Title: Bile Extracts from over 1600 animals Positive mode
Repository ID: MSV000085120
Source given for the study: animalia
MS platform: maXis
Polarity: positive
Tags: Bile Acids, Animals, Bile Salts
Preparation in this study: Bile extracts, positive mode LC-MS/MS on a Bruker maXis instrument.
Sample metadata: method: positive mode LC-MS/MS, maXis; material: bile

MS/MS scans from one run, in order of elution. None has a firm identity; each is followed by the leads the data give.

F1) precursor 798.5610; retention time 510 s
146.981 42
184.073 1000 (C5H15NO4P+)
185.073 100
200.949 68
218.922 42
387.262 62
387.296 110
388.292 45
615.502 59
617.491 41
739.492 73 (C41H72O9P+ loss of C3H9N)
Assignment: Ion C44H81NO9P+, likely [M+H]+ of C44H80NO9P; structure open. Likely class: Glycerophospholipids.

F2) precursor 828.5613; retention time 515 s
184.073 1000
185.079 90 (C7H14NaO4+)
186.080 41
200.950 52
226.954 109
352.900 81
420.890 61
645.468 46
645.501 45
769.465 63
826.596 51
828.551 156
Assignment: Ion formula probably C43H84NNaO10P+. This scan alone may not settle the call.

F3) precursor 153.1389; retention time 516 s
96.084 75
98.085 54
111.094 99
112.102 43
125.106 191 (C7H13N2+ loss of C2H4)
153.138 1000 (C9H17N2+ (precursor))
Assignment: Composition C9H17N2+; not identified further. Likely class: Azepanes. This scan alone may not settle the call.

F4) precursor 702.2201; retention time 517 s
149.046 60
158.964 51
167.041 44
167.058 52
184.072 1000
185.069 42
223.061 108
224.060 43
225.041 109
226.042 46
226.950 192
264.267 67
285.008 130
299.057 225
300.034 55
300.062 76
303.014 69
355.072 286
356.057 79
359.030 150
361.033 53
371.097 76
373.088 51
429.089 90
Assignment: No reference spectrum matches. Candidate ion formulas, none certain: C34H40NO13S+ (score 0.12, explains 100%).

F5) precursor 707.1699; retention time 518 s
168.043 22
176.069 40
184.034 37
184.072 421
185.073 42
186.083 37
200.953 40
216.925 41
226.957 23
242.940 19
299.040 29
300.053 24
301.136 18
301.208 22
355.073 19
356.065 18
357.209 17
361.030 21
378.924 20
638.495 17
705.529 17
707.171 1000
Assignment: Reads as siloxane background ion. This scan alone may not settle the call.

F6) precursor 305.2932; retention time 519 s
95.039 15
95.060 170 (C5H7N2+)
96.070 21
108.069 41
111.063 12
122.082 23
134.078 9
135.091 13 (C8H11N2+ loss of C12H26)
136.092 14
143.147 8
173.132 9
210.138 8
220.149 8
276.230 14
276.272 11
277.262 28 (C18H33N2+ loss of C2H4)
278.255 8
286.238 9
305.293 1000 (C20H37N2+ (precursor))
Assignment: [M+H]+ of C20H36N2, probably 77PPD, CC(C)CCC(C)Nc1ccc(NC(C)CCC(C)C)cc1. This scan alone may not settle the call.
Possible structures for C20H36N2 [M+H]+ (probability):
- 77PPD, CC(C)CCC(C)Nc1ccc(NC(C)CCC(C)C)cc1, p=0.70
- something else, p=0.30

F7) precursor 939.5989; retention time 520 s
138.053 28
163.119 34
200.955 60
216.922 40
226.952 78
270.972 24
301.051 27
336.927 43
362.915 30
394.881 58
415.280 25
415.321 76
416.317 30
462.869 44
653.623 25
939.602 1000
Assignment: Ion formula probably C49H89NaO13P+. This scan alone may not settle the call.

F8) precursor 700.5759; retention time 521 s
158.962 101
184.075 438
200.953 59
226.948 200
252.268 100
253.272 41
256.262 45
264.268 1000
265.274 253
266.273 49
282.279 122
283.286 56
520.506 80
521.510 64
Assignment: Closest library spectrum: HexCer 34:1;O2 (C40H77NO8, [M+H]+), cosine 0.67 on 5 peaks; too weak to name it. Formula: undetermined.

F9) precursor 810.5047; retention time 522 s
164.002 94
184.036 108
184.073 1000
415.325 40
669.463 63
670.504 48
673.510 57
767.468 79 (C43H69NaO8P+ loss of C2H5N)
808.550 59
Assignment: Composition C45H74NNaO8P+; not identified further. Likely class: Glycerophospholipids. This scan alone may not settle the call.

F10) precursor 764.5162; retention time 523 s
132.987 63
134.100 80
138.128 67 (C9H16N+)
146.106 63
157.099 71
158.969 124 (CH4O7P+)
164.009 66 (C4H7NO4P+)
177.012 76
184.073 1000 (C5H15NO4P+)
185.075 135
200.950 59
203.184 106
216.907 63
216.929 180
218.924 156
226.947 222
250.877 69
269.228 74 (C20H29+)
286.991 68
310.834 72
315.227 59
325.221 75
337.274 434 (C21H37O3+)
349.215 130
354.896 74
364.800 61
368.893 89
404.906 69
422.872 63
560.270 62
623.507 463 (C41H67O4+ loss of C2H8NO4P)
624.423 59
624.458 112
624.511 120
625.520 105 (C41H69O4+ loss of C2H6NO4P)
761.513 92
Assignment: Ion formula probably C43H75NO8P+. Likely class: Glycerophospholipids.

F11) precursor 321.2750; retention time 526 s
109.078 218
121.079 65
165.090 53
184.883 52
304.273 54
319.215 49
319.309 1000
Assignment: Ion formula probably C19H38NaO2+. Another ion of the same compound would help confirm this. Some main peaks are unassigned, so the spectrum may be mixed.

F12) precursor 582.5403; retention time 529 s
105.073 56
135.002 72
184.866 52
216.925 78
242.850 54
244.980 50
249.131 61
252.865 55
254.284 485 (C17H36N+)
255.288 80
266.275 114
280.295 54
292.301 72 (C20H38N+)
298.269 87
312.291 63 (C19H38NO2+)
318.299 50 (C18H40NO3+)
319.348 54
488.518 453 (C34H66N+ loss of C2H6O4)
489.513 155
490.535 118 (C34H68N+ loss of C2H4O4)
500.465 73 (C30H62NO4+ loss of C6H10)
500.524 130 (C35H66N+ loss of CH6O4)
501.516 99
518.495 85 (C34H64NO2+ loss of C2H8O2)
518.536 314
519.511 98 (C35H67O2+ loss of CH5NO2)
534.521 588 (C35H68NO2+ loss of CH4O2)
535.397 56
535.524 367
536.539 83 (C35H70NO2+ loss of CH2O2)
546.521 479 (C36H68NO2+ loss of 2 H2O)
547.503 151 (C36H67O3+ loss of H2O + NH3)
564.402 74
564.527 1000
565.536 349
566.494 58
Assignment: Ion C36H72NO4+, likely [M+H]+ of C36H71NO4; structure open. This scan alone may not settle the call.

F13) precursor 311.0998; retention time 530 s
210.080 45
239.063 54 (C11H9F2N2O2+ loss of C4H5F)
259.070 103
264.048 129
279.073 1000 (C14H10F3N2O+ loss of CH4O)
280.069 97
311.103 216 (C15H14F3N2O2+ (precursor))
Assignment: Tentatively COC(=O)c1cccnc1Nc1cccc(C(F)(F)F)c1C (C15H13F3N2O2, [M+H]+).
Possible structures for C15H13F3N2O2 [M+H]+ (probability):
- COC(=O)c1cccnc1Nc1cccc(C(F)(F)F)c1C, p=0.52
- something else, p=0.48

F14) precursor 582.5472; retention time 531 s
121.100 88 (C9H13+)
134.999 64
135.116 123 (C10H15+)
158.962 121
200.948 87
226.960 91
250.241 89
251.254 96
254.284 550 (C17H36N+)
255.288 111
292.323 68
306.951 64
312.279 78
488.525 255
489.491 92
489.526 144
490.450 65
490.530 151 (C34H68N+ loss of C2H4O4)
500.473 72
500.530 116
518.528 276 (C35H68NO+ loss of CH2O2 + H2O)
519.545 130
534.424 76
534.519 748 (C35H68NO2+ loss of CH4O2)
535.455 69
535.525 282
536.545 93 (C35H70NO2+ loss of CH2O2)
546.519 479 (C36H68NO2+ loss of 2 H2O)
547.416 65
547.488 137
547.531 192
548.469 64
564.437 96
564.529 1000
565.539 419
566.536 94
Assignment: Ion formula probably C36H72NO4+.

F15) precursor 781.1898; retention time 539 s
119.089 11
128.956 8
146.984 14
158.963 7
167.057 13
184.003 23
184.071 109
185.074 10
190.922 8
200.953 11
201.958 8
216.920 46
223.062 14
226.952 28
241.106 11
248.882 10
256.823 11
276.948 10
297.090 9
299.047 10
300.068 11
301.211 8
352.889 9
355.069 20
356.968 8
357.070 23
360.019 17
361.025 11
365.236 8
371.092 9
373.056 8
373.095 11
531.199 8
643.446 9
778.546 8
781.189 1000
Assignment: Reads as siloxane background ion. This scan alone may not settle the call.

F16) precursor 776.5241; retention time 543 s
146.984 132 (C4H4O4P+)
158.937 94
158.965 73
164.981 77
175.030 71
184.023 90 (C7H6NO5+)
184.073 1000 (C5H15NO4P+)
185.075 97
200.932 129
200.956 200
206.882 65
216.918 162
218.919 99
226.944 140
232.905 87
242.938 52
294.939 116
301.177 80
301.207 79
310.922 90
336.916 84
339.112 57 (C20H20O3P+)
355.072 62
356.091 58
362.909 72
373.118 54
373.238 64
571.463 142
593.442 86
776.525 76 (C44H75NO8P+ (precursor))
Assignment: Ion formula probably C44H75NO8P+.
